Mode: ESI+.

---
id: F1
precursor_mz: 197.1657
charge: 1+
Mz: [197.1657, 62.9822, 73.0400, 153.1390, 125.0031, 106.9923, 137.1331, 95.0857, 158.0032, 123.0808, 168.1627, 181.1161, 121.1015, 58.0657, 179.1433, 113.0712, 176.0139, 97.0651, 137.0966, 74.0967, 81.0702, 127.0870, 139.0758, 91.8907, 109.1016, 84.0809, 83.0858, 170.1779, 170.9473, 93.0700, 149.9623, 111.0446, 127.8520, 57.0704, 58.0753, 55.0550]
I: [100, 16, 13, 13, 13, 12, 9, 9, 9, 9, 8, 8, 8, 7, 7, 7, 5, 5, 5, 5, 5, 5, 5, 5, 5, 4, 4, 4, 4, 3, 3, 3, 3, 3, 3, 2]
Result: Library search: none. No confident formula. By mass alone: 153.1390 C9H17N2+, 137.1331 C10H17+, 137.0966 C9H13O+, 127.0870 C6H11N2O+, 123.0808 C8H11O+, 121.1015 C9H13+, 113.0712 C5H9N2O+, 109.1016 C8H13+, 97.0651 C6H9O+, 95.0857 C7H11+, 93.0700 C7H9+, 84.0809 C5H10N+, 83.0858 C6H11+, 81.0702 C6H9+, 74.0967 C4H12N+, 73.0400 C2H5N2O+, 58.0657 C3H8N+, 57.0704 C4H9+, 55.0550 C4H7+. Commonly read as 84.0809 (lysine or pipecolate immonium), though other structures fit. Observed at 4.6 min.

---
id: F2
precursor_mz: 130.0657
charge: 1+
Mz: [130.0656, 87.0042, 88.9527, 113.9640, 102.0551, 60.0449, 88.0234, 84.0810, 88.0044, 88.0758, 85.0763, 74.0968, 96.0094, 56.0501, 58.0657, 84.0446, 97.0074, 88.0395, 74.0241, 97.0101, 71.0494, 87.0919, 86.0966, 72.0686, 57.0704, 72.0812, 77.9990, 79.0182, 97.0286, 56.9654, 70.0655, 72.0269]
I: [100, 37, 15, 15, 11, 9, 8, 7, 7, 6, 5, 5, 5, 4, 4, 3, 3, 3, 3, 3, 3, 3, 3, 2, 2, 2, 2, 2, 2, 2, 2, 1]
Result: Ion formula probably C9H8N+. May be an in-source fragment. Observed at 4.5 min.

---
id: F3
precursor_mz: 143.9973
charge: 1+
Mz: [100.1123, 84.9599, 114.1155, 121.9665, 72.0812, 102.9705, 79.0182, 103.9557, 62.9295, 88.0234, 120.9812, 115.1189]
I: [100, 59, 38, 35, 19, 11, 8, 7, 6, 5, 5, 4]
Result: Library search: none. No confident formula. By mass alone: 79.0182 C5H3O+. Observed at 4.6 min.

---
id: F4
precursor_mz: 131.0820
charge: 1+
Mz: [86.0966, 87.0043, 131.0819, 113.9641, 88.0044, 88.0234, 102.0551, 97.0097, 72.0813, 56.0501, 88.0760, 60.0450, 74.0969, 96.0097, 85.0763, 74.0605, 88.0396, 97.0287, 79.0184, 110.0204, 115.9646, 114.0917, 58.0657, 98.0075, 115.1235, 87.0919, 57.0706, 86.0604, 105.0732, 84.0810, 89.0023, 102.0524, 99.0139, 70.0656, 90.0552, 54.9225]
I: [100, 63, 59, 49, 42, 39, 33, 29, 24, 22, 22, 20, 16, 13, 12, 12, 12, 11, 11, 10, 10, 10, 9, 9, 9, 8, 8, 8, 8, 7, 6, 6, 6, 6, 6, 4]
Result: Composition C5H11N2O2+; not identified further. This scan alone may not settle the call. Much of the strong signal is not assigned to this ion. Observed at 4.5 min.

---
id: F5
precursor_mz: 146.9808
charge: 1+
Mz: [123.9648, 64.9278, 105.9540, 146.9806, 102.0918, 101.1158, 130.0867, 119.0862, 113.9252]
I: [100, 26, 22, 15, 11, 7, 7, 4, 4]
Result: Likely inorganic or metal-containing ion. Estimated probability 0.80. Observed at 4.6 min.

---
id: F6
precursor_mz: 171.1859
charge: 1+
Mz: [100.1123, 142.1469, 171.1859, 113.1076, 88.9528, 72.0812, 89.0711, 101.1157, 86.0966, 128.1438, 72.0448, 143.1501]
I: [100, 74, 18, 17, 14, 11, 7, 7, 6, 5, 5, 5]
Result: Ion C10H23N2+, likely [M+H]+ of C10H22N2; structure open. Estimated probability 0.88. Observed at 4.6 min.
Peak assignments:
171.1859 precursor
128.1438 C8H18N+
113.1076 C6H13N2+
100.1123 C6H14N+
86.0966 C5H12N+
72.0812 C4H10N+
Chance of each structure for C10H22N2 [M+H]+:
N,N,N',N'-tetraethylethene-1,2-diamine, CCN(C=CN(CC)CC)CC (0.15)
something else (0.85)

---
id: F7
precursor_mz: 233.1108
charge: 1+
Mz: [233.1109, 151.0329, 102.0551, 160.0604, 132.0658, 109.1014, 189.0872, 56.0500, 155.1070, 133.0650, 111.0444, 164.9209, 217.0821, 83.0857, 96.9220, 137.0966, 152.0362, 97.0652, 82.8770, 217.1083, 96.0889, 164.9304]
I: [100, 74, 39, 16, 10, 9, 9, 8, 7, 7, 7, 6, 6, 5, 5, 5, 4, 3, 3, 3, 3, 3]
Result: Ion C13H17N2S+, likely [M+H]+ of C13H16N2S; structure open. This scan alone may not settle the call. Estimated probability 0.85. Observed at 4.6 min.
Peak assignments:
233.1109 precursor
151.0329 C7H7N2S+
109.1014 C8H13+
83.0857 C6H11+
56.0500 C3H6N+

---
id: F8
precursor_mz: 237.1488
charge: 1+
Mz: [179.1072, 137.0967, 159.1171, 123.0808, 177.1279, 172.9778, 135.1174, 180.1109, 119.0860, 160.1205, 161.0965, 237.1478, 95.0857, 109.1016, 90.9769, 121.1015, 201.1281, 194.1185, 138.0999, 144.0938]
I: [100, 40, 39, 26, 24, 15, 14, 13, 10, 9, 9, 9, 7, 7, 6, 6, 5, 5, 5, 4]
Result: Ion C14H21O3+, likely [M+H]+ of C14H20O3; structure open. Estimated probability 0.78. Observed at 4.7 min.
Peak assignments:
237.1478 precursor
201.1281 C14H17O+
179.1072 C11H15O2+
177.1279 C12H17O+
161.0965 C11H13O+
159.1171 C12H15+
137.0967 C9H13O+
135.1174 C10H15+
123.0808 C8H11O+
121.1015 C9H13+
119.0860 C9H11+
109.1016 C8H13+
95.0857 C7H11+
Chance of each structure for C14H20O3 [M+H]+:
CC(=O)C=C(C)C12OOC(C=C1C)CC2(C)C (0.47)
CC(=O)C=C(C)C12OC1(C)C1OC1CC2(C)C (0.12)
4-[5-(4-oxopentan-2-yl)furan-2-yl]pentan-2-one, CC(=O)CC(C)c1ccc(C(C)CC(C)=O)o1 (0.10)
something else (0.31)

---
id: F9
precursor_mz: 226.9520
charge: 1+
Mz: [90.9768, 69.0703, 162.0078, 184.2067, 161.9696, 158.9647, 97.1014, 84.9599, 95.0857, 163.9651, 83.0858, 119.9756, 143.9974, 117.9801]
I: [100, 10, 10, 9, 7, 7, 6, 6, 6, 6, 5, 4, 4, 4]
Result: Probably not a sample metabolite as such: salt cluster ion, C3HO4F3Na3+. Estimated probability 0.95. Observed at 4.6 min.

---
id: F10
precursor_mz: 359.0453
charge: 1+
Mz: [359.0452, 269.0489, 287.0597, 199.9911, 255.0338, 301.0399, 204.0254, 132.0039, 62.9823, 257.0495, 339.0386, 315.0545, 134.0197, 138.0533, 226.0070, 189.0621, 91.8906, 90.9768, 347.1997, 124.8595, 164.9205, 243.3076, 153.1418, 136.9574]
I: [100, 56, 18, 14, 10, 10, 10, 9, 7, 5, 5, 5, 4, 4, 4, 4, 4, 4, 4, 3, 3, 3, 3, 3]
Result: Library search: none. Formula candidates: C9H12N4NaO10+, score 0.50; C15H11N4O5S+, score 0.13. Observed at 4.5 min.

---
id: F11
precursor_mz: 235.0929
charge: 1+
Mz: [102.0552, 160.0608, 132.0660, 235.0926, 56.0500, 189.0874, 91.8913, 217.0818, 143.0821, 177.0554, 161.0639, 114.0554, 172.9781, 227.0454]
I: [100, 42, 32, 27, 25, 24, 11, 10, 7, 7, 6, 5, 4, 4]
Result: Tentatively Ethylenediaminetriacetic acid, O=C(O)CNCCN(CC(=O)O)CC(=O)O (C8H14N2O6, [M+H]+). Class: Carboxylic acids and derivatives. Estimated probability 0.70. Observed at 4.5 min.
Peak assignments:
235.0926 precursor
217.0818 C8H13N2O5+
189.0874 C7H13N2O4+
160.0608 C6H10NO4+
143.0821 C6H11N2O2+
132.0660 C5H10NO3+
114.0554 C5H8NO2+
102.0552 C4H8NO2+
56.0500 C3H6N+
Chance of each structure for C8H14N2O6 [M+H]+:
Ethylenediaminetriacetic acid, O=C(O)CNCCN(CC(=O)O)CC(=O)O (0.70)
something else (0.30)

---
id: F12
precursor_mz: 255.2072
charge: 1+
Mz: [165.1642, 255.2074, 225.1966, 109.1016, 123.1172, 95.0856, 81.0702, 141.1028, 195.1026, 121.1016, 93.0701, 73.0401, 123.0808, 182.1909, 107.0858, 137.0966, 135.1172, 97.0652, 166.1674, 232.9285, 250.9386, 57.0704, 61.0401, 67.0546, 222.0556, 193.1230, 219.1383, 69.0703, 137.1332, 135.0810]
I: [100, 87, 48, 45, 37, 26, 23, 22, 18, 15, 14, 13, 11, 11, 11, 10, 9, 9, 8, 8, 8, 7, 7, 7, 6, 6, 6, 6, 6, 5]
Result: Ion formula probably C14H27N2O2+. Estimated probability 0.81. Observed at 4.6 min.
Peak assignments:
255.2074 precursor
225.1966 C13H25N2O+
182.1909 C12H24N+
165.1642 C12H21+
141.1028 C7H13N2O+
137.1332 C10H17+
137.0966 C9H13O+
135.1172 C10H15+
135.0810 C9H11O+
123.1172 C9H15+
123.0808 C8H11O+
121.1016 C9H13+
109.1016 C8H13+
107.0858 C8H11+
97.0652 C6H9O+
95.0856 C7H11+
93.0701 C7H9+
81.0702 C6H9+
73.0401 C2H5N2O+
69.0703 C5H9+
67.0546 C5H7+
57.0704 C4H9+

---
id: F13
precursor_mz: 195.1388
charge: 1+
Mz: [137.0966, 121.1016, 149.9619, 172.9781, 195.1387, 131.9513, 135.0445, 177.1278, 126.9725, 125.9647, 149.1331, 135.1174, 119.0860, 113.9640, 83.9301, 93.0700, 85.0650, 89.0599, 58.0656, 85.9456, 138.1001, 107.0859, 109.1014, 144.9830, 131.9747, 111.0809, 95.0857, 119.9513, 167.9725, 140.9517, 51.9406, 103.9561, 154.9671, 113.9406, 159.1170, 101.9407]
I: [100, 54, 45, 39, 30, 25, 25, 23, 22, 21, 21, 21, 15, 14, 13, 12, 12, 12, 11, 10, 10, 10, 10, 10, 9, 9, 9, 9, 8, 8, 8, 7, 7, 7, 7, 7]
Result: Ion C12H19O2+, likely [M+H]+ of C12H18O2; structure open. Estimated probability 0.82. Observed at 4.7 min.
Peak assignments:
195.1387 precursor
177.1278 C12H17O+
159.1170 C12H15+
149.1331 C11H17+
137.0966 C9H13O+
135.1174 C10H15+
121.1016 C9H13+
119.0860 C9H11+
111.0809 C7H11O+
109.1014 C8H13+
107.0859 C8H11+
95.0857 C7H11+
93.0700 C7H9+
85.0650 C5H9O+

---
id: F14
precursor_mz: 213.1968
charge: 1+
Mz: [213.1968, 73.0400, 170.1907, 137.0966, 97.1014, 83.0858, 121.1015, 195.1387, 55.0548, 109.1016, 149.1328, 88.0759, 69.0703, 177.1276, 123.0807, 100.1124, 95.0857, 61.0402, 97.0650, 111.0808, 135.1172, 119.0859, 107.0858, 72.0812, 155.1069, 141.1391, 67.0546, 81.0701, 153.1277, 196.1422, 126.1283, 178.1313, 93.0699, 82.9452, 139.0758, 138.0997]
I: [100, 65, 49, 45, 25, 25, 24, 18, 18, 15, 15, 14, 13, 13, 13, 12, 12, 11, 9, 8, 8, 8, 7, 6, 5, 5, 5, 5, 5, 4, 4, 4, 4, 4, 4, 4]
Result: Ion C12H25N2O+, likely [M+H]+ of C12H24N2O; structure open. Estimated probability 0.83. Observed at 4.7 min.
Peak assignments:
213.1968 precursor
170.1907 C11H24N+
153.1277 C10H17O+
149.1328 C11H17+
141.1391 C8H17N2+
135.1172 C10H15+
126.1283 C8H16N+
121.1015 C9H13+
111.0808 C7H11O+
109.1016 C8H13+
107.0858 C8H11+
100.1124 C6H14N+
97.1014 C7H13+
97.0650 C6H9O+
95.0857 C7H11+
93.0699 C7H9+
88.0759 C4H10NO+
83.0858 C6H11+
81.0701 C6H9+
73.0400 C2H5N2O+
72.0812 C4H10N+
69.0703 C5H9+
67.0546 C5H7+
55.0548 C4H7+

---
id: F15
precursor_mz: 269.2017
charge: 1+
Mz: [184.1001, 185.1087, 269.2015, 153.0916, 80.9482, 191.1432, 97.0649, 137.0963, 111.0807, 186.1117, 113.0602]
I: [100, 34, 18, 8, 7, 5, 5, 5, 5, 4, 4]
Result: Tentatively 6PPD, CC(C)CC(C)Nc1ccc(Nc2ccccc2)cc1 (C18H24N2, [M+H]+). Estimated probability 0.66. Observed at 4.7 min.
Peak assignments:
269.2015 precursor
185.1087 C12H13N2+
184.1001 C12H12N2+•
Chance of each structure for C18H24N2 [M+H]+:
6PPD, CC(C)CC(C)Nc1ccc(Nc2ccccc2)cc1 (0.66)
N-(4-Methylpentan-2-yl)-N-phenylbenzene-1,4-diamine, CC(C)CC(C)N(c1ccccc1)c1ccc(N)cc1 (0.25)
something else (0.09)

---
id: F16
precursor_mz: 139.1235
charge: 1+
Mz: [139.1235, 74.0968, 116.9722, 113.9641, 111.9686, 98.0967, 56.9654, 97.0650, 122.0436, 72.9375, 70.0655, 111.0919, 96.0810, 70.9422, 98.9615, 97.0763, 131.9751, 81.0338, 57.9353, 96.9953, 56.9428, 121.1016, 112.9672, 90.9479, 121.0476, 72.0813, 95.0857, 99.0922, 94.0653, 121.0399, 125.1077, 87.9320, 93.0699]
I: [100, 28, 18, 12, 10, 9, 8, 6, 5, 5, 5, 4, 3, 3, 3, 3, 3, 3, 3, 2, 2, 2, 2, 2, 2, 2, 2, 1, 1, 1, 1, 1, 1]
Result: Ion formula probably C8H15N2+. This spectrum alone may not be enough to confirm it. Observed at 4.7 min.

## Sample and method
Sample origin: Rattus norvegicus
Mass spectrometer: Q Exactive
Sex: male
Project: Nicotine Feeding Response Metabolomics
Accession: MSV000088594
